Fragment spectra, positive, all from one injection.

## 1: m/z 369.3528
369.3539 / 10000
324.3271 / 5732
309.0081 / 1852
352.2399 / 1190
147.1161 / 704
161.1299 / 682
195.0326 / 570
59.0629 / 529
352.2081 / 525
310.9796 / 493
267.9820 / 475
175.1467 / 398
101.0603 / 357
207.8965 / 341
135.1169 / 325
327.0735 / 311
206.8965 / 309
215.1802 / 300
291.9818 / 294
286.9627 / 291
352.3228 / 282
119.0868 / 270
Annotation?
By mass alone: 135.1169 C10H15+, 101.0603 C5H9O2+. Retention time: 13.1 min.

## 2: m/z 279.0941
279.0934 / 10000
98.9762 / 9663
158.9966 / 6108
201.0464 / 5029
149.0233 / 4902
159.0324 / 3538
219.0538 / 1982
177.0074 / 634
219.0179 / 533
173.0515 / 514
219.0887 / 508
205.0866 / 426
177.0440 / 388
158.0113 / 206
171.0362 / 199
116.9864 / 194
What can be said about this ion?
Ion formula C18H16OP+; adduct and structure open. Some main peaks are unassigned, so the spectrum may be mixed. Retention time: 17.6 min.

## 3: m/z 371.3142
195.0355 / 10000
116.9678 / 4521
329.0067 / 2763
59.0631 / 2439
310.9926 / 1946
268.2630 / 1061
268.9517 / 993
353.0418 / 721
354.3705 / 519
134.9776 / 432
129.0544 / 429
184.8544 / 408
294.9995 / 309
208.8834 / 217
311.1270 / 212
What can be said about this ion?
Tentative composition C22H43O4+. This spectrum alone may not be enough to confirm it. Some main peaks are unassigned, so the spectrum may be mixed. Retention time: 12.9 min.

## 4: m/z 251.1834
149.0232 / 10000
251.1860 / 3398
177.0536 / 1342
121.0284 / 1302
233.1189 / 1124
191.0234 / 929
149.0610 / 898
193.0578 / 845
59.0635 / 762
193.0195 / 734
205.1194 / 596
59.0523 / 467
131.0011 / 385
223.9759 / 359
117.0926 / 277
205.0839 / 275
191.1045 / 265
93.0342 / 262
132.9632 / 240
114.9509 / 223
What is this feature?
Tentative composition C12H27O5+. This spectrum alone may not be enough to confirm it. Some main peaks are unassigned, so the spectrum may be mixed. Retention time: 16.8 min.

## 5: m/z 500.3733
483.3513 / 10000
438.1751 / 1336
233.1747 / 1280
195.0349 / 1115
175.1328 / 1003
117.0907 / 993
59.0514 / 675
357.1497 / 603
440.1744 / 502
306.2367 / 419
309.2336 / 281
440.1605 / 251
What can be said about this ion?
[M+NH4]+ of C24H50O9; a weak lead is PPG (8), CC(O)COC(C)COC(C)COC(C)COC(C)COC(C)COC(C)COC(C)CO or something close to it. Likely class: Organooxygen compounds. (p = 0.65). Retention time: 14.8 min.
Candidates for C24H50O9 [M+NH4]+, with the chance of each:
  PPG (8), CC(O)COC(C)COC(C)COC(C)COC(C)COC(C)COC(C)COC(C)CO, p=9%
  CC(O)COC(C)COC(C)COC(C)COCC(C)OCC(C)OCC(C)OCC(C)O, p=7%
  OCCCOCCCOCCCOCCCOCCCOCCCOCCCOCCCO, p=6%
  other, p=78%
Peaks:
  483.3513 C24H51O9+
  233.1747 C12H25O4+
  175.1328 C9H19O3+
  117.0907 C6H13O2+

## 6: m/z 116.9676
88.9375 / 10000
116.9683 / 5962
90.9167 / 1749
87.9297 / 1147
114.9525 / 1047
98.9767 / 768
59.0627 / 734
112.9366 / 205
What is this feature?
Likely inorganic or metal-containing ion. (p = 0.80). Retention time: 15.7 min.

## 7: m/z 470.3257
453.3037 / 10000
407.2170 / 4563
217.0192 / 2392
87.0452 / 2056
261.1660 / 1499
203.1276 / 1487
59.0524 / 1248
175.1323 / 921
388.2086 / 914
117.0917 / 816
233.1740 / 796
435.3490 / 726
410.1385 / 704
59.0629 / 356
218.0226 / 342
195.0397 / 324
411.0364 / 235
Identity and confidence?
Neutral losses: NH3 to 453.3037. By mass alone: 117.0917 C6H13O2+, 87.0452 C4H7O2+. Retention time: 15.5 min.

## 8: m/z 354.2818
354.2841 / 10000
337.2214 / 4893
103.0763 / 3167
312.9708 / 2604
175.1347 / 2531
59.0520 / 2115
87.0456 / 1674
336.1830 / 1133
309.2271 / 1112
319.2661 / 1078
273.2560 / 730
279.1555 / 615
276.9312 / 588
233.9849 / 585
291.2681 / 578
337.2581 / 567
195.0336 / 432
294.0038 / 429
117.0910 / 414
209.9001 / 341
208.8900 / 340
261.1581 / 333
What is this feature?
Neutral losses: NH3 to 337.2581, C2H7N to 309.2271. By mass alone: 103.0763 C5H11O2+. Retention time: 12.1 min.

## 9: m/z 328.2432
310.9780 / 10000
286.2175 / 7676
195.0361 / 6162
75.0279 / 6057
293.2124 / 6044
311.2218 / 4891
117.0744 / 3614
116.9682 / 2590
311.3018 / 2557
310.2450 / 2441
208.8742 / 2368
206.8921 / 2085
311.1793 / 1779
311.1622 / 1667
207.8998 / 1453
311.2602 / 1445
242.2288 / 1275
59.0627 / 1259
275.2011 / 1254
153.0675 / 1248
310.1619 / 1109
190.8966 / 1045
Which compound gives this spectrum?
Not annotated. Retention time: 12.5 min.

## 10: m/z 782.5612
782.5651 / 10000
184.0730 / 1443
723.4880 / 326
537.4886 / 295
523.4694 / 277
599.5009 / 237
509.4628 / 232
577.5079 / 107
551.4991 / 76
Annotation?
Tentative composition C42H82NNaO8P+. Likely class: Glycerophospholipids. (p = 0.86). Retention time: 16.3 min.

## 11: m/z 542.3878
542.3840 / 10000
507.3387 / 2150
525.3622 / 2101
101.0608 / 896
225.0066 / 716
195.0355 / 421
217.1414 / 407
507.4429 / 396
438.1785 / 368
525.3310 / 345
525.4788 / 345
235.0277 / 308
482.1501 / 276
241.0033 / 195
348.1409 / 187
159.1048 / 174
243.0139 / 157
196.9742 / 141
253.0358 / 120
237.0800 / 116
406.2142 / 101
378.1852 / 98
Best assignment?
Neutral losses: NH3 to 525.3622. By mass alone: 101.0608 C5H9O2+. Retention time: 14.1 min.

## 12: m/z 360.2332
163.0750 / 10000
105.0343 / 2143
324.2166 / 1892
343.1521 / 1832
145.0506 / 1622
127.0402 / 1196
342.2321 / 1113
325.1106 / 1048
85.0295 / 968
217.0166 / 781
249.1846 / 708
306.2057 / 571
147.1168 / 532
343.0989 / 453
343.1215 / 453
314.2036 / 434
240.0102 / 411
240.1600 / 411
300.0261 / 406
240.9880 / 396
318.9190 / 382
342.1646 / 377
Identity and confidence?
By mass alone: 147.1168 C11H15+, 85.0295 C4H5O2+. Retention time: 16.2 min.

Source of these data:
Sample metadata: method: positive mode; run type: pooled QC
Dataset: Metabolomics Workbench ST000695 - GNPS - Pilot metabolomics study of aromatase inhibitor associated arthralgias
